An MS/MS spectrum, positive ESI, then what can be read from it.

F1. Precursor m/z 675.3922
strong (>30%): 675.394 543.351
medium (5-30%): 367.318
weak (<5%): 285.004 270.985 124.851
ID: Precursor loses C5H8O4 to 543.351. Ranked ion formulas (unconfirmed): C32H60NaO13+ (91% of fragment height). RT 6.1 min.

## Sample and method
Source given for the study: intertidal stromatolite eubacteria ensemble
Mass spectrometer: Q Exactive
Preparation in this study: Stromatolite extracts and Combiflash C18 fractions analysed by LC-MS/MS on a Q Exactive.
Flag: 10
Setting: intertidal pool
Material: stromatolite
Title: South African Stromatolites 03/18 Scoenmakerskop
